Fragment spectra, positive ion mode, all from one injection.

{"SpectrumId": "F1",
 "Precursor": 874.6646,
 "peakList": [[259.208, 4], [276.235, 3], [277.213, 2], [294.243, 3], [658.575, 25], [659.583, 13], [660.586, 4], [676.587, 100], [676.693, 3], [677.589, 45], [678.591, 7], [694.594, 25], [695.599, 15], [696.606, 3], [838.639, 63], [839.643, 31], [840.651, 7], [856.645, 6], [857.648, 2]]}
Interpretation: Neutral losses: 2 H2O to 838.639, C6H12O6 to 694.594. Retention time: 728 s.

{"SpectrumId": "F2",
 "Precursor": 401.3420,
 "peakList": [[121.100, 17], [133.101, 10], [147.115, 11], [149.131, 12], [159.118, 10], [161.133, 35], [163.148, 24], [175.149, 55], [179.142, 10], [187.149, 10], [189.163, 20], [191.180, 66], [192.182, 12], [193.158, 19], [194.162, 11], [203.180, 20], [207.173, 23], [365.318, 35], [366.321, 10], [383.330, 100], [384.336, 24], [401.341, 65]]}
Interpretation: Likely formula C27H44O2 ([M+H]+, ion C27H45O2+). Retention time: 577 s.
Peaks:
  401.341 = C27H45O2+ (precursor)
  383.330 = C27H43O+
  365.318 = C27H41+
  207.173 = C14H23O+
  203.180 = C15H23+
  193.158 = C13H21O+
  191.180 = C14H23+
  189.163 = C14H21+
  179.142 = C12H19O+
  163.148 = C12H19+
  161.133 = C12H17+
  133.101 = C10H13+
  121.100 = C9H13+
Candidates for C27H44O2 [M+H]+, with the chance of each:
  CC1(C)C(O)CCC2(C)C1CCC1(C)C2CCC2C1(C)CCC1(C)CCC3OC321 (0.10)
  CC12CCC(=O)C1C1CCC3C4(C)CCC(O)C(C)(C)C4CCC3(C)C1(C)CC2 (0.09)
  something else (0.81)

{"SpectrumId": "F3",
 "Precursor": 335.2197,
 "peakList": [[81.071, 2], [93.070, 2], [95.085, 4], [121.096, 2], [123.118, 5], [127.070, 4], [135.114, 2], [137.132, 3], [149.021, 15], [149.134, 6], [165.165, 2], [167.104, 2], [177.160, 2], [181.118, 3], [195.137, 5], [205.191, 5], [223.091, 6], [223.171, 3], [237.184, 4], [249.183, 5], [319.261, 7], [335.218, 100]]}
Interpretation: Ion formula probably C18H32NaO4+. Retention time: 566 s.
Peaks:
  335.218 = C18H32NaO4+ (precursor)
  237.184 = C15H25O2+
  195.137 = C12H19O2+
  167.104 = C8H16NaO2+
  149.021 = C6H6NaO3+
  137.132 = C10H17+
  123.118 = C9H15+
  95.085 = C7H11+
  93.070 = C7H9+

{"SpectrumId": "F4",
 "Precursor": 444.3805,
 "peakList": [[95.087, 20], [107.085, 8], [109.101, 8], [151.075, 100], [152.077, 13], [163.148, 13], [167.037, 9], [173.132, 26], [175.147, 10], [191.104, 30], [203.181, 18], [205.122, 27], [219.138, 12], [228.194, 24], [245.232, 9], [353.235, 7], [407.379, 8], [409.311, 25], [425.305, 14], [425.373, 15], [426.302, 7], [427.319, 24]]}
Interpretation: By mass alone: 173.132 C13H17+, 163.148 C12H19+, 109.101 C8H13+, 107.085 C8H11+. Retention time: 594 s.

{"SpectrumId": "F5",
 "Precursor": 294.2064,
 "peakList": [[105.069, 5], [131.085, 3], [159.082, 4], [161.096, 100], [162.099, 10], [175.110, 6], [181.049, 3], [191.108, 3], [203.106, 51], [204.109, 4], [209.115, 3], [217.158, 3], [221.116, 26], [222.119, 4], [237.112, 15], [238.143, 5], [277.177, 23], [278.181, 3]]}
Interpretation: Likely formula C17H24O3 ([M+NH4]+, ion C17H28NO3+). Retention time: 255 s.
Peaks:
  277.177 = C17H25O3+
  238.143 = C13H20NO3+
  221.116 = C13H17O3+
  175.110 = C12H15O+
  161.096 = C11H13O+
  105.069 = C8H9+

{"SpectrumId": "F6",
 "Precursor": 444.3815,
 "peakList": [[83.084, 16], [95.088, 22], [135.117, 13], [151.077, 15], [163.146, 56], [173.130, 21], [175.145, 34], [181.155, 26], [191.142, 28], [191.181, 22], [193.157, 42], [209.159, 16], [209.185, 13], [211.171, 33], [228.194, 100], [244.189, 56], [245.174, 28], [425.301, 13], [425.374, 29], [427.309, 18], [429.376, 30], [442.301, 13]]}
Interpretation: By mass alone: 135.117 C10H15+, 83.084 C6H11+. Retention time: 616 s.

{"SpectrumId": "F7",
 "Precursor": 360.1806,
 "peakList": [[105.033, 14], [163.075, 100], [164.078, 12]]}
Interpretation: Tentatively Di(propylene glycol) dibenzoate, CC(COCC(C)OC(=O)c1ccccc1)OC(=O)c1ccccc1 (C20H22O5, [M+NH4]+). Likely class: Benzene and substituted derivatives. Retention time: 271 s.
Peaks:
  163.075 = C10H11O2+
  105.033 = C7H5O+
Candidates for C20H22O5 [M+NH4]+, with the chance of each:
  Di(propylene glycol) dibenzoate, CC(COCC(C)OC(=O)c1ccccc1)OC(=O)c1ccccc1 (0.63)
  2-(2-benzoyloxypropoxy)propyl benzoate, CC(COC(=O)c1ccccc1)OCC(C)OC(=O)c1ccccc1 (0.14)
  2-(1-benzoyloxypropan-2-yloxy)propyl benzoate, CC(COC(=O)c1ccccc1)OC(C)COC(=O)c1ccccc1 (0.06)
  3-(3-benzoyloxypropoxy)propyl benzoate, O=C(OCCCOCCCOC(=O)c1ccccc1)c1ccccc1 (0.04)
  something else (0.13)

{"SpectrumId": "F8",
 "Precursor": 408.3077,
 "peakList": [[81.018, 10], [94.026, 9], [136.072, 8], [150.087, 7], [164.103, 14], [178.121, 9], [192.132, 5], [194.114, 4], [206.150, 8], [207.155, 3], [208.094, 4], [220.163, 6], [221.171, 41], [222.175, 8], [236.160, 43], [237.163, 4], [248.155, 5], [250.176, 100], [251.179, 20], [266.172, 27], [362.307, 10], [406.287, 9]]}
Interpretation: Ion formula probably C22H43NNaO4+. This ion alone may not settle the call. Retention time: 592 s.
Peaks:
  266.172 = C13H25NNaO3+
  250.176 = C13H25NNaO2+
  236.160 = C12H23NNaO2+
  208.094 = C9H15NNaO3+
  206.150 = C11H21NNaO+
  194.114 = C9H17NNaO2+
  178.121 = C9H17NNaO+
  164.103 = C8H15NNaO+
  136.072 = C6H11NNaO+
  94.026 = C3H5NNaO+
  81.018 = CH5O4+

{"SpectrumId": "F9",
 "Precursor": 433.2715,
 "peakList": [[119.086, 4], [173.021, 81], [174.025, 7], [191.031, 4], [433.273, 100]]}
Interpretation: Ion formula probably C27H38NaO3+. This ion alone may not settle the call. Retention time: 719 s.
Peaks:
  433.273 = C27H38NaO3+ (precursor)
  173.021 = C8H6NaO3+
  119.086 = C9H11+

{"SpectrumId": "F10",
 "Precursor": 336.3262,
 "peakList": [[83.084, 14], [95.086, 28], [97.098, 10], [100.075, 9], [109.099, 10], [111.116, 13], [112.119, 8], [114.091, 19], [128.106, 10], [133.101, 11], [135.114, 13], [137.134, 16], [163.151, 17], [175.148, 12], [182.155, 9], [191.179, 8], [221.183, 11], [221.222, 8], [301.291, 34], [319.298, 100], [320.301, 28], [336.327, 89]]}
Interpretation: A weak lead: FA 22:2 amide, C22H41NO, [M+H]+. Retention time: 675 s.
Peaks:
  336.327 = C22H42NO+ (precursor)
  319.298 = C22H39O+
  191.179 = C14H23+
  175.148 = C13H19+
  133.101 = C10H13+
  128.106 = C7H14NO+
  114.091 = C6H12NO+
  111.116 = C8H15+
  100.075 = C5H10NO+
  95.086 = C7H11+

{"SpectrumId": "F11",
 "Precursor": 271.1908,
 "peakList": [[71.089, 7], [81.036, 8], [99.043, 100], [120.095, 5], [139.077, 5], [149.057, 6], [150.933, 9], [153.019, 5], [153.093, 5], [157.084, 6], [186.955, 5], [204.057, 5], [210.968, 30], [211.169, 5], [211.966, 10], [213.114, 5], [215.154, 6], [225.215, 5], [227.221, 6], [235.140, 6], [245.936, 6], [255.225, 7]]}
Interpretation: Likely formula C15H26O4 ([M+H]+, ion C15H27O4+). Retention time: 341 s.
Peaks:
  211.169 = C13H23O2+
  99.043 = C5H7O2+

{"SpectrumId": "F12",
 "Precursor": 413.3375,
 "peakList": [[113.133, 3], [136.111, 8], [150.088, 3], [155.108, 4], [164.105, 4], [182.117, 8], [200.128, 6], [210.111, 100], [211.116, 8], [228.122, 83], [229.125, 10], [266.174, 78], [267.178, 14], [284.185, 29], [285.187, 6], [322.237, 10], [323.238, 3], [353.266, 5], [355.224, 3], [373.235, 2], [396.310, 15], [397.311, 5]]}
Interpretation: Likely formula C23H41NO4 ([M+NH4]+, ion C23H45N2O4+). Retention time: 593 s.
Peaks:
  396.310 = C23H42NO4+
  353.266 = C21H37O4+
  284.185 = C15H26NO4+
  228.122 = C11H18NO4+
  210.111 = C11H16NO3+
  200.128 = C10H18NO3+
  182.117 = C10H16NO2+
  136.111 = C9H14N+

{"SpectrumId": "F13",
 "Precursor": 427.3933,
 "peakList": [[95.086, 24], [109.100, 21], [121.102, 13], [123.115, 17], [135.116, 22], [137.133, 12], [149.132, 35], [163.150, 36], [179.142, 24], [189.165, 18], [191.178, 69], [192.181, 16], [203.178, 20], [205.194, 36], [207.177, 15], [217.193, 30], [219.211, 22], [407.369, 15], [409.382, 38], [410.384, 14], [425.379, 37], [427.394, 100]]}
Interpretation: Likely formula C30H50O ([M+H]+, ion C30H51O+). Likely class: Prenol lipids. Retention time: 641 s.
Peaks:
  427.394 = C30H51O+ (precursor)
  409.382 = C30H49+
  219.211 = C16H27+
  217.193 = C16H25+
  205.194 = C15H25+
  203.178 = C15H23+
  191.178 = C14H23+
  189.165 = C14H21+
  179.142 = C12H19O+
  137.133 = C10H17+
  135.116 = C10H15+
  121.102 = C9H13+
  109.100 = C8H13+
  95.086 = C7H11+

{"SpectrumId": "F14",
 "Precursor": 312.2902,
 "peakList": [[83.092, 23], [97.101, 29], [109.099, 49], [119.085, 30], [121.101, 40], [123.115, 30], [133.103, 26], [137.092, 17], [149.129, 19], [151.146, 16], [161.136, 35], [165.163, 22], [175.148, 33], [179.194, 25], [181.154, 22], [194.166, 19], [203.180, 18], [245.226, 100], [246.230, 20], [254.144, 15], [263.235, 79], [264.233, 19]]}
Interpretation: Composition C19H38NO2+; not identified further. Retention time: 747 s.

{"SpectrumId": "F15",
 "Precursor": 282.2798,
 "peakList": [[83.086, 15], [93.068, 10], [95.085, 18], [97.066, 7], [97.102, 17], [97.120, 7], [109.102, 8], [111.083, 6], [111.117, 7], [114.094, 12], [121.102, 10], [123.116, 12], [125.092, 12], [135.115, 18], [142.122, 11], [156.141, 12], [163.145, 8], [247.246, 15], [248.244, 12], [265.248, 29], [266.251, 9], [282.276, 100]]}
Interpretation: Composition C18H36NO+; not identified further. A better scan would help confirm this. Retention time: 499 s.

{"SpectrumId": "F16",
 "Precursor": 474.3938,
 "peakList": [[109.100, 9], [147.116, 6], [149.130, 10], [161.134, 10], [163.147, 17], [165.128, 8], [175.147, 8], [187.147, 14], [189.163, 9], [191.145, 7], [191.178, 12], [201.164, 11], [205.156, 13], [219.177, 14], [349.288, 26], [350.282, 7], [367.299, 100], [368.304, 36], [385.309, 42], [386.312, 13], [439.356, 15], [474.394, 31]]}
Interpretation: Likely formula C30H48O3 ([M+NH4]+, ion C30H52NO3+). Retention time: 529 s.

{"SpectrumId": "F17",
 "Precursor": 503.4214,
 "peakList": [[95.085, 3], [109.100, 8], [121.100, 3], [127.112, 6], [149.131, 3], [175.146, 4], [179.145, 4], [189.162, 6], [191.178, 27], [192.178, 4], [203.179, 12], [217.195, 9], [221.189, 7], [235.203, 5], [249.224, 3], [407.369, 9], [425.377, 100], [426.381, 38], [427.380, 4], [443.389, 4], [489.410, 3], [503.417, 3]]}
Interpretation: Ranked ion formulas (unconfirmed): C31H55N2O3+ (score 0.67, explains 85%). Top candidate: [M+H]+ of C31H54N2O3. If C31H55N2O3+: fragments: 443.389 C30H51O2+, 425.377 C30H49O+, 407.369 C30H47+, 235.203 C16H27O+, 221.189 C15H25O+, 217.195 C16H25+, 203.179 C15H23+, 191.178 C14H23+, 189.162 C14H21+, 127.112 C8H15O+, 109.100 C8H13+. Retention time: 765 s.

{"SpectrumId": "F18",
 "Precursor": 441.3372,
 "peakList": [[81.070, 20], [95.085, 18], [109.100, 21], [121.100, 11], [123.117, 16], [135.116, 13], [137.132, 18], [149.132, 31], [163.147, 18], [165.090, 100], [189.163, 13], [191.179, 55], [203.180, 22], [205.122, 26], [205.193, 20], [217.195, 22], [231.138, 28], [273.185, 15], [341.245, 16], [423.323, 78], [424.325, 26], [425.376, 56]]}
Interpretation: Likely formula C29H44O3 ([M+H]+, ion C29H45O3+). Likely class: Prenol lipids. Retention time: 762 s.
Peaks:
  423.323 = C29H43O2+
  341.245 = C23H33O2+
  273.185 = C18H25O2+
  231.138 = C15H19O2+
  217.195 = C16H25+
  205.193 = C15H25+
  205.122 = C13H17O2+
  191.179 = C14H23+
  189.163 = C14H21+
  165.090 = C10H13O2+
  163.147 = C12H19+
  137.132 = C10H17+
  135.116 = C10H15+
  123.117 = C9H15+
  121.100 = C9H13+
  109.100 = C8H13+
  95.085 = C7H11+
  81.070 = C6H9+
Candidates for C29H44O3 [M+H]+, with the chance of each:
  Vatiquinone, CC(C)=CCCC(C)=CCCC(C)=CCCC(C)(O)CCC1=C(C)C(=O)C(C)=C(C)C1=O (0.25)
  13'-hydroxy-alpha-tocotrienol, CC(=CCCC(C)=CCCC(C)=CCCC1(C)CCc2c(C)c(O)c(C)c(C)c2O1)CO (0.06)
  something else (0.69)

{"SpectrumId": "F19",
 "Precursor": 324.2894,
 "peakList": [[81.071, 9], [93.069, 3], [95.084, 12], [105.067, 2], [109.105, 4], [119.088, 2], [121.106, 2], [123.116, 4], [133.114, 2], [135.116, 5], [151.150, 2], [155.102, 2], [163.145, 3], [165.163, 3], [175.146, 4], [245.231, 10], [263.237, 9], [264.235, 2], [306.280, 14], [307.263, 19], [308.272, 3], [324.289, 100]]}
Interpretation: A weak lead: NAE 18:2, C20H37NO2, [M+H]+. A better scan would help confirm this. Retention time: 354 s.
Peaks:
  324.289 = C20H38NO2+ (precursor)
  307.263 = C20H35O2+
  306.280 = C20H36NO+
  263.237 = C18H31O+
  165.163 = C12H21+
  135.116 = C10H15+
  123.116 = C9H15+
  95.084 = C7H11+
  93.069 = C7H9+

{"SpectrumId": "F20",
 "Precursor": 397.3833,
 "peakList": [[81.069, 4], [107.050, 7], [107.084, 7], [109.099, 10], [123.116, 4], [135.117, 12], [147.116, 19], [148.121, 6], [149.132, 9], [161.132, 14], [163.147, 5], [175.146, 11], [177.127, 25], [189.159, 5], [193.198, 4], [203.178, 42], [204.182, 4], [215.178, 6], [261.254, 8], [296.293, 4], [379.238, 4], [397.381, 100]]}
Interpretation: Ion formula probably C29H49+. Retention time: 744 s.
Peaks:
  397.381 = C29H49+ (precursor)
  215.178 = C16H23+
  203.178 = C15H23+
  175.146 = C13H19+
  163.147 = C12H19+
  161.132 = C12H17+
  147.116 = C11H15+
  135.117 = C10H15+
  123.116 = C9H15+
  107.084 = C8H11+
  81.069 = C6H9+
Candidates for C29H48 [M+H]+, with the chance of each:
  C=C(CCC(C)C1CCC2C3CC=C4CC(C)CCC4(C)C3CCC12C)C(C)C (0.11)
  C=C(C)C(CC)CCC(C)C1CCC2C3CC=C4CCCCC4(C)C3CCC12C (0.08)
  CC(C)CCCC(C)C1CCC23C4CC=C5CC(C)CCC5(C)C4CCC2(C)C13 (0.06)
  C=C(CCC(C)C1CCC2C3CC=C4C(C)CCCC4C3(C)CCC12C)C(C)C (0.06)
  CC(CCC1(C(C)C)CC1)C1CCC2C3CC=C4CCCCC4(C)C3CCC12C (0.04)
  something else (0.65)

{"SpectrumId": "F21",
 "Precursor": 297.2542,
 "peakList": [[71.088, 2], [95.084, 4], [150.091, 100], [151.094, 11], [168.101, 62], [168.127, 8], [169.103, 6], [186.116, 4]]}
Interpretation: Likely formula C17H29NO2 ([M+NH4]+, ion C17H33N2O2+). Retention time: 435 s.
Peaks:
  168.101 = C9H14NO2+
  150.091 = C9H12NO+

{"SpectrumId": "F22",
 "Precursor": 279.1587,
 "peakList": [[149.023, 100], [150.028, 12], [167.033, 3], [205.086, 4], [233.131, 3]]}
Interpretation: Likely formula C16H22O4 ([M+H]+, ion C16H23O4+). Likely class: Benzene and substituted derivatives. Retention time: 287 s.
Peaks:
  149.023 = C8H5O3+
Candidates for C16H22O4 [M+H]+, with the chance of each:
  Dibutyl phthalate, CCCCOC(=O)c1ccccc1C(=O)OCCCC (0.12)
  something else (0.88)

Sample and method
Organism or sample type: Euphorbia hirta
Instrument: Maxis II q-TOF
Preparation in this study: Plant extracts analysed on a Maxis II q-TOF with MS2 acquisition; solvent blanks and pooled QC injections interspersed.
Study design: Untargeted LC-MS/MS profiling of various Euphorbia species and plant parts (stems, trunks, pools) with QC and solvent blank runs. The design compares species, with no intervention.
Material: stem
Data set: Various plant parts
